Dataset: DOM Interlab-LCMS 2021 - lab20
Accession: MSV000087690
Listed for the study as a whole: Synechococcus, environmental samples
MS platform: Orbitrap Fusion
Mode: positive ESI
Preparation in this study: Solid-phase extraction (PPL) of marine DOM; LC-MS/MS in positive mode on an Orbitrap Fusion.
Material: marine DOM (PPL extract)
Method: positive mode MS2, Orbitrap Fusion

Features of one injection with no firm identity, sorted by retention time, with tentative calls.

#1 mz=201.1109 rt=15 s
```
123.0794:6% <C8H11O+>
123.1156:2%
125.9600:3%
127.9784:3%
128.9499:3%
129.0536:100% <C6H9O3+>
131.9733:32%
132.9577:16%
135.9442:16%
136.9449:6%
137.0950:2%
137.9629:6%
137.9863:2%
141.9575:11%
146.9599:3%
147.0640:59% <C6H11O4+>
149.9599:2%
149.9836:7%
151.0739:3%
153.9547:12%
154.9556:6%
154.9887:3%
155.1057:2%
155.9734:26%
156.9812:5%
158.9598:5%
159.9443:3%
159.9616:4%
159.9687:12%
165.0898:2%
172.9991:2%
174.9916:4%
177.9551:21%
177.9789:2%
183.1001:18% <C10H15O3+>
201.1103:28% <precursor>
```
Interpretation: Ion C10H17O4+, likely [M+H]+ of C10H16O4; structure open. Estimated probability 0.86.

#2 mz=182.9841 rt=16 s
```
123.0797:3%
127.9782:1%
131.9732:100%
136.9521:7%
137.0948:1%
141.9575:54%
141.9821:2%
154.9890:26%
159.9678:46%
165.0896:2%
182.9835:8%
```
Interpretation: Reads as inorganic or metal-containing ion. Estimated probability 0.80.

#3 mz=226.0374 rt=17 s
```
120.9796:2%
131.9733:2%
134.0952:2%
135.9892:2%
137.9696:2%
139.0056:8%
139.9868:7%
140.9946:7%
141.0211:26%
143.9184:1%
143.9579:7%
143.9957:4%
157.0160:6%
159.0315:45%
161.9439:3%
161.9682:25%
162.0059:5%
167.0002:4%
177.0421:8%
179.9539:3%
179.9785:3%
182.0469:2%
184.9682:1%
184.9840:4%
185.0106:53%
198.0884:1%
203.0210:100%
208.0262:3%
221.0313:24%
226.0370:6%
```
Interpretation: Reads as calcium adduct ion (CaC8H12NO4+). Estimated probability 0.88.

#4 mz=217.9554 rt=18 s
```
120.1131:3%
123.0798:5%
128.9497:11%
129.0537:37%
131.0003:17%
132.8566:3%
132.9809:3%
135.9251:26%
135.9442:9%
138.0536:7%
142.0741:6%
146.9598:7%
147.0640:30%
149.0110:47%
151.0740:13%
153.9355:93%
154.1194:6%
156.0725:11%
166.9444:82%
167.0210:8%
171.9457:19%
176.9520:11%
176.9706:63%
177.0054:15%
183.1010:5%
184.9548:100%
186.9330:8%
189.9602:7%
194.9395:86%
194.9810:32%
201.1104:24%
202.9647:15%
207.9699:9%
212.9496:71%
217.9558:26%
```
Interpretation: Reads as inorganic or metal-containing ion. Estimated probability 0.80.

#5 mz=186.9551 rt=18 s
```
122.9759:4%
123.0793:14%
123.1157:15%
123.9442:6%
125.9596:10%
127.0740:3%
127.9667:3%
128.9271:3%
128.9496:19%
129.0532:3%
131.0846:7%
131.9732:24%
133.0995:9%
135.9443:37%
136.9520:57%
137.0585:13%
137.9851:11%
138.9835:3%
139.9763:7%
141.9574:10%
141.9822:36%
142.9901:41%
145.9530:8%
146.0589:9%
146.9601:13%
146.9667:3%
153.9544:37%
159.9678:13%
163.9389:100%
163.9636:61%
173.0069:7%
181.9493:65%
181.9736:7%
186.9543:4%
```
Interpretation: Reads as inorganic or metal-containing ion. Estimated probability 0.80.

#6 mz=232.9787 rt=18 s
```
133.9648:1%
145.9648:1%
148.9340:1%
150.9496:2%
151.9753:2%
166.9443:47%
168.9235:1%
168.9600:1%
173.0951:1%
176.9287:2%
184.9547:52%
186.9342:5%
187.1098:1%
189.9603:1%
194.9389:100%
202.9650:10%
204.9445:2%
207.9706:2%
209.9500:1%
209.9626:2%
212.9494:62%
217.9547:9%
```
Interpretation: Reads as inorganic or metal-containing ion. Estimated probability 0.80.

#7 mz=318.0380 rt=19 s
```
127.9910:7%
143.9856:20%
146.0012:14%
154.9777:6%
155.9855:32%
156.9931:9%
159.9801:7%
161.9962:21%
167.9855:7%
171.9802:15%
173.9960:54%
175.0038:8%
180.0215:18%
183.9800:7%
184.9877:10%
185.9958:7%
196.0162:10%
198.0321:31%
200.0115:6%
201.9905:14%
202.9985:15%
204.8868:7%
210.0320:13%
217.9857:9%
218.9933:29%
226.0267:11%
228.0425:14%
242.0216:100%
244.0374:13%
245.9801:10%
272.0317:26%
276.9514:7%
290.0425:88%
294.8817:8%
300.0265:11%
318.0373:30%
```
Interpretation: Reads as iron adduct ion (FeC11H18O7+). Estimated probability 0.90.

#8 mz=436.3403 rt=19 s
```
125.9068:2%
144.8952:5%
148.0235:7%
148.0287:8%
148.0339:13%
148.0400:11%
148.0450:9%
148.0502:7%
149.0221:100% <C8H5O3+>
167.0321:25% <C8H7O4+>
179.0486:7%
180.8958:4%
181.1939:3%
234.2534:4%
237.7826:5%
278.2383:5%
279.1562:6% <C16H23O4+>
299.7941:5%
315.7493:5%
379.7955:5%
394.6897:6%
```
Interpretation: Best ion formula, uncertain: C26H46NO4+. A better scan would help confirm this. Estimated probability 0.59.

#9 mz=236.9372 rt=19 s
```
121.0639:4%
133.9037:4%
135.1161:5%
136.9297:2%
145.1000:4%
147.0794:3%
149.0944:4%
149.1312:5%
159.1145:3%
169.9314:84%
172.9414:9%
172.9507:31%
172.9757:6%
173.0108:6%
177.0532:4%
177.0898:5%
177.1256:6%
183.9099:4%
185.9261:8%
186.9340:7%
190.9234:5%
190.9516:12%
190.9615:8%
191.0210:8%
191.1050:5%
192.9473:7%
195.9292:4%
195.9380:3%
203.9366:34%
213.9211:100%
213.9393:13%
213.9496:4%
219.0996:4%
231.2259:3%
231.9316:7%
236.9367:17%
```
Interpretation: Reads as inorganic or metal-containing ion. Estimated probability 0.80.

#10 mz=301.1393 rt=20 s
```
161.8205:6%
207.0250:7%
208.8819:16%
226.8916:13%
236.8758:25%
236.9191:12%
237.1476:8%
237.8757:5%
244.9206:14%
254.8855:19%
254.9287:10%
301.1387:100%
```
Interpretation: Best ion formula, uncertain: C16H22NaO4+.

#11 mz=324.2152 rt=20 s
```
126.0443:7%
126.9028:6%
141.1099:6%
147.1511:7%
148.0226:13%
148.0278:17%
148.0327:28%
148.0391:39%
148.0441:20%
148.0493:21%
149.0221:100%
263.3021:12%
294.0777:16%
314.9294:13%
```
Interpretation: Best ion formula, uncertain: C18H30NO4+. Much of the strong signal is not assigned to this ion.

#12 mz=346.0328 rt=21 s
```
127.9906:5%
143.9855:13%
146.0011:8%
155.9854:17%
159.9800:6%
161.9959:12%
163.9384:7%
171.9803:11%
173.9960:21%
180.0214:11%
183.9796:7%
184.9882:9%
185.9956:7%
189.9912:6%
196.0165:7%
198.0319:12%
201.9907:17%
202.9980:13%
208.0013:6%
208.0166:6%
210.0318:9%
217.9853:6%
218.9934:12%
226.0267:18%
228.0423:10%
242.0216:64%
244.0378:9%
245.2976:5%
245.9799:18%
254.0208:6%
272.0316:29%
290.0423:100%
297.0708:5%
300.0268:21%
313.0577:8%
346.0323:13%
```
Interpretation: Reads as iron adduct ion (FeC12H18O8+). Estimated probability 0.87.

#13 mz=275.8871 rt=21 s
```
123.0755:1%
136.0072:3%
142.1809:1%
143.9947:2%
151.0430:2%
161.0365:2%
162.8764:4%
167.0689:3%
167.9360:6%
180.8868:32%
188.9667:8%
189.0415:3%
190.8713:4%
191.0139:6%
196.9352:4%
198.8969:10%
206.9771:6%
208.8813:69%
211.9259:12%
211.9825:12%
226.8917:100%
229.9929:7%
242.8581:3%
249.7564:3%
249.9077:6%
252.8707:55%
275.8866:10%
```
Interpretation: Reads as inorganic or metal-containing ion. Estimated probability 0.80.

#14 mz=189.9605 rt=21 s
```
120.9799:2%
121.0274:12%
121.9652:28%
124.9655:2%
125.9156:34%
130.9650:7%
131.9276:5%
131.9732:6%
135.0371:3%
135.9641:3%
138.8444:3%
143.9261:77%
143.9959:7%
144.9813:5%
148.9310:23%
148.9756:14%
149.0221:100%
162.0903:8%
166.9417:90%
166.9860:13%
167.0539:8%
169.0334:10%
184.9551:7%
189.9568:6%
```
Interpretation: Reads as inorganic or metal-containing ion. Estimated probability 0.80.

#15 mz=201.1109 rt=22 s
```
123.0795:7% <C8H11O+>
123.1156:2%
125.9598:3%
127.9785:2%
128.9495:5%
129.0536:100% <C6H9O3+>
131.9732:27%
132.9577:15%
135.9443:14%
136.9447:6%
137.0948:2%
137.9630:6%
137.9864:2%
141.9575:10%
146.9601:2%
147.0640:58% <C6H11O4+>
147.9631:2%
149.9837:8%
151.0740:5% <C9H11O2+>
153.9546:10%
154.9553:5%
154.9888:3%
155.9734:22%
156.9811:4%
158.9598:5%
159.9445:2%
159.9613:3%
159.9689:10%
162.9199:2%
174.9913:3%
176.9698:3%
177.9550:21%
177.9727:3%
183.1001:17% <C10H15O3+>
190.9836:2%
201.1104:26% <precursor>
```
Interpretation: Ion C10H17O4+, likely [M+H]+ of C10H16O4; structure open. Estimated probability 0.86.
